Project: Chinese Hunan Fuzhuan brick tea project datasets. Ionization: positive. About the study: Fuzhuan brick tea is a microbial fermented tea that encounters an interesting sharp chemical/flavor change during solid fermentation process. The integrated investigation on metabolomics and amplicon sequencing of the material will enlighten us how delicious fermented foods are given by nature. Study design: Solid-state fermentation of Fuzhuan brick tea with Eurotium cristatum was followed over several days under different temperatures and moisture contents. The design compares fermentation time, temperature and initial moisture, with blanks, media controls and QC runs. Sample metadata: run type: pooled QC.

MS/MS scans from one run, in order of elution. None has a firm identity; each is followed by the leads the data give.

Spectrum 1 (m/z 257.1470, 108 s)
s (above 20% of base peak) at m/z 140.068 [C5H11NNaO2+]	257.148 [precursor].
m (5-20%) at m/z 74.097 [C4H12N+].
Result: Tentative composition C10H22N2NaO4+. Likely class: Carboxylic acids and derivatives. Estimated probability 0.70.

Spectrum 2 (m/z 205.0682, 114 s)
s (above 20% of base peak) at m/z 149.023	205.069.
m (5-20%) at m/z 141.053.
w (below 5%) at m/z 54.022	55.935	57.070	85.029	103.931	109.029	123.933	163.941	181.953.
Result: Ion formula C6H14NaO6+; adduct and structure open. Another ion of the same compound would help confirm this.

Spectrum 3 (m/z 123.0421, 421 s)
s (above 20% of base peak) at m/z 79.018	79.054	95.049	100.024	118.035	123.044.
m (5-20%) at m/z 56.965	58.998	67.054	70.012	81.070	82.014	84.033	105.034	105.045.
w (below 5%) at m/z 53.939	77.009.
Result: Fragments with one fitting formula: 79.018 C5H3O+, 67.054 C5H7+.

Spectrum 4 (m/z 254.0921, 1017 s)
s (above 20% of base peak) at m/z 155.060 [C10H7N2+]	254.092 [precursor].
m (5-20%) at m/z 130.066 [C9H8N+]	157.077 [C10H9N2+]	226.098 [C13H12N3O+].
w (below 5%) at m/z 121.863	185.072	219.143.
Result: Ion C14H12N3O2+, likely [M+H]+ of C14H11N3O2; structure open. Estimated probability 0.89.
Chance of each structure for C14H11N3O2 [M+H]+: Cc1nc(O)c(C=C2C=Nc3ccccc32)[nH]c1=O (in silico), p=0.23; something else, p=0.77

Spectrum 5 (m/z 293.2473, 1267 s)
s (above 20% of base peak) at m/z 67.054 [C5H7+]	81.070 [C6H9+]	95.086 [C7H11+]	109.101 [C8H13+]	123.117 [C9H15+]	293.247 [precursor].
m (5-20%) at m/z 55.055 [C4H7+]	79.054 [C6H7+]	93.070 [C7H9+]	137.133 [C10H17+]	243.212 [C18H27+]	261.221 [C18H29O+].
Result: Tentatively the lipid FA 18:3 methyl ester (C19H32O2, [M+H]+). Estimated probability 0.53.
